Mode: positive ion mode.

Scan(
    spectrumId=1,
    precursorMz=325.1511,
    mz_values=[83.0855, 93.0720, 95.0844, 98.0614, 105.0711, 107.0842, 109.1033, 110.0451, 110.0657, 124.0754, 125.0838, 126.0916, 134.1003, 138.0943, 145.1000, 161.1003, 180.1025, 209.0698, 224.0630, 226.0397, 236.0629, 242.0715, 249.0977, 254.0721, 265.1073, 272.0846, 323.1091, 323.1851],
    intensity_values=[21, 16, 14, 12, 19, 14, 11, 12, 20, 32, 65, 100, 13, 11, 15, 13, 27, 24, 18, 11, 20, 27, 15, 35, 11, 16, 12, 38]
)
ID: Low-mass fragments fit 105.0711 C8H9+, 98.0614 C5H8NO+, 83.0855 C6H11+. Retention 4.1 min.

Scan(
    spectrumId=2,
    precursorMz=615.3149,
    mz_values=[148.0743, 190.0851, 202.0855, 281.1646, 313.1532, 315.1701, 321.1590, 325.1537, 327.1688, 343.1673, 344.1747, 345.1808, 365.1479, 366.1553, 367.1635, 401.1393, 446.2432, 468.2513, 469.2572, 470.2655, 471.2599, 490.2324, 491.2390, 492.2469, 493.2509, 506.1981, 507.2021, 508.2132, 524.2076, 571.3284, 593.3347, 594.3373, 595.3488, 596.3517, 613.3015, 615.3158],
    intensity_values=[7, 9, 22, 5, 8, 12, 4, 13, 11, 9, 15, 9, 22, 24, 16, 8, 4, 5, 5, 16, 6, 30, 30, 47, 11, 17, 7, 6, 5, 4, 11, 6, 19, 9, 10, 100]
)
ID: [M+Na]+ of C33H44N4O6; best candidate, uncertain: Urobilinogen, CCC1=C(C)C(Cc2[nH]c(Cc3[nH]c(CC4NC(=O)C(C)=C4CC)c(C)c3CCC(=O)O)c(CCC(=O)O)c2C)NC1=O. Retention 4.1 min.
Candidates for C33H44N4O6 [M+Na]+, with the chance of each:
  Urobilinogen, CCC1=C(C)C(Cc2[nH]c(Cc3[nH]c(CC4NC(=O)C(C)=C4CC)c(C)c3CCC(=O)O)c(CCC(=O)O)c2C)NC1=O, p=0.58
  CCC1=C(C)C(Cc2[nH]c(Cc3[nH]c(CC4NC(=O)C(CC)=C4C)c(C)c3CCC(=O)O)c(CCC(=O)O)c2C)NC1=O, p=0.05
  not listed, p=0.37
Peak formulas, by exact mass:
  148.0743: C7H11NNaO+
  202.0855: C10H13NNaO2+
  344.1747: C20H23N3NaO+
  446.2432: C25H33N3NaO3+
  490.2324: C26H33N3NaO5+
  491.2390: C32H31N2O3+
  492.2469: C26H35N3NaO5+
  571.3284: C32H44N4NaO4+
  615.3158: precursor

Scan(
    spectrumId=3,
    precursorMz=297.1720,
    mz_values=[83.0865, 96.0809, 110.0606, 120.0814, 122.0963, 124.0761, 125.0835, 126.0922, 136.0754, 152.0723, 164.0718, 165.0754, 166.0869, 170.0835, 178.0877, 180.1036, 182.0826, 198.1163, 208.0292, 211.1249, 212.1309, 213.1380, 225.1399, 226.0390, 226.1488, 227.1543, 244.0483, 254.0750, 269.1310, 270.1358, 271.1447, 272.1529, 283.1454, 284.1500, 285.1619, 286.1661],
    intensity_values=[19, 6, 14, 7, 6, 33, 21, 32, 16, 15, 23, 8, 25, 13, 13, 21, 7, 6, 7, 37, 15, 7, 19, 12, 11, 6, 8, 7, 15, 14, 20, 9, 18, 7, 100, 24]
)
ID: Low-mass fragments fit 120.0814 C8H10N+, 83.0865 C6H11+. Retention 4.1 min.

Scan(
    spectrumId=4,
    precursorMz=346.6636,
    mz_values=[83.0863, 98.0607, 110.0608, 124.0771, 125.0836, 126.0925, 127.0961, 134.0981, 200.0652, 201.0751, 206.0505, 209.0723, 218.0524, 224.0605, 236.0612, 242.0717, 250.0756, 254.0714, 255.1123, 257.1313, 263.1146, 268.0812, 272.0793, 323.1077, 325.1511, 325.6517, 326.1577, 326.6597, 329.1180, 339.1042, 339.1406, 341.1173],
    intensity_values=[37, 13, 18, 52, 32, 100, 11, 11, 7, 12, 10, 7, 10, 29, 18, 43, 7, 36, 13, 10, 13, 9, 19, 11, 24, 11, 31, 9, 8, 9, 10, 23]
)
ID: Low-mass fragments fit 134.0981 C9H12N+, 83.0863 C6H11+. Retention 4.1 min.

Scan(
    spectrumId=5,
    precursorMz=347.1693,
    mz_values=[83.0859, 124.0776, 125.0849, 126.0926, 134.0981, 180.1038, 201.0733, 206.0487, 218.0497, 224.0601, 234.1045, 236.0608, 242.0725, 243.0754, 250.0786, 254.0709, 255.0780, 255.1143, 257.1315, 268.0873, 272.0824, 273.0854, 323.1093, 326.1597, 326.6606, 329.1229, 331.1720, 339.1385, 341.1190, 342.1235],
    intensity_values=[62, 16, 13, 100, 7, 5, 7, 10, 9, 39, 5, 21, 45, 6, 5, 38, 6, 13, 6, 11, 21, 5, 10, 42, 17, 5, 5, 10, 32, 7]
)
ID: Low-mass fragments fit 134.0981 C9H12N+, 124.0776 C7H10NO+, 83.0859 C6H11+. Retention 4.1 min.

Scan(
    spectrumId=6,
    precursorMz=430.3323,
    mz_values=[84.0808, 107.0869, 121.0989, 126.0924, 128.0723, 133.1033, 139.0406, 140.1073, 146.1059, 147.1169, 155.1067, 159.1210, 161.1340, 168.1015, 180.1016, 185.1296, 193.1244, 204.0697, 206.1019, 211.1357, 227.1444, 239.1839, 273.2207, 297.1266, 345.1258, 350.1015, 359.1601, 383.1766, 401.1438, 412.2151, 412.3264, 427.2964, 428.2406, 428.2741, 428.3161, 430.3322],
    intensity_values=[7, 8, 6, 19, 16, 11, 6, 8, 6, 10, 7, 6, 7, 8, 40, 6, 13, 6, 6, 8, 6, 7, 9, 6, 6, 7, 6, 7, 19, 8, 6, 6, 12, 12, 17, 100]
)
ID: Best ion formula, uncertain: C27H44NO3+. Retention 4.1 min.

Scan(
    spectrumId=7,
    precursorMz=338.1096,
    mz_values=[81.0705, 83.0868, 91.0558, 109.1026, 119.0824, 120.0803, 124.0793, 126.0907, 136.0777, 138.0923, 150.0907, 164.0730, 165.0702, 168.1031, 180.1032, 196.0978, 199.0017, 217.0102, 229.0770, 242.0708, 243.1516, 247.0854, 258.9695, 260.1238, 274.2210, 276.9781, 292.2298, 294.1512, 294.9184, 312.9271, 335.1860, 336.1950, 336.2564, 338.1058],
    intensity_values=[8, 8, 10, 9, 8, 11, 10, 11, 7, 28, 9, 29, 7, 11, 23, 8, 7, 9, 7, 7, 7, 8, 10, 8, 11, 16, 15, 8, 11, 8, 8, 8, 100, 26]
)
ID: Low-mass fragments fit 136.0777 C8H10NO+, 109.1026 C8H13+, 91.0558 C7H7+, 83.0868 C6H11+, 81.0705 C6H9+. Retention 4.2 min.

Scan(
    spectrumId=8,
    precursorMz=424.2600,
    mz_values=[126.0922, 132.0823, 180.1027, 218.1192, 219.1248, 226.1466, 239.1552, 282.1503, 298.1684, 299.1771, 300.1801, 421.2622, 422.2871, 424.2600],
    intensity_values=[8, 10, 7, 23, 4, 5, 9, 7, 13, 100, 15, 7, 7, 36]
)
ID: Best ion formula, uncertain: C25H34N3O3+. Retention 4.2 min.
Peak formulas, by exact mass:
  126.0922: C7H12NO+
  132.0823: C9H10N+
  180.1027: C10H14NO2+
  218.1192: C13H16NO2+
  226.1466: C12H20NO3+
  239.1552: C16H19N2+
  282.1503: C18H20NO2+
  298.1684: C18H22N2O2+•
  299.1771: C18H23N2O2+
  424.2600: precursor

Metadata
Organism: Homo sapiens
MS platform: impact
Study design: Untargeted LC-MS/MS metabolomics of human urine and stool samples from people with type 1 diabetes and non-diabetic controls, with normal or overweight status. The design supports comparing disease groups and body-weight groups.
Material: Stool
Method: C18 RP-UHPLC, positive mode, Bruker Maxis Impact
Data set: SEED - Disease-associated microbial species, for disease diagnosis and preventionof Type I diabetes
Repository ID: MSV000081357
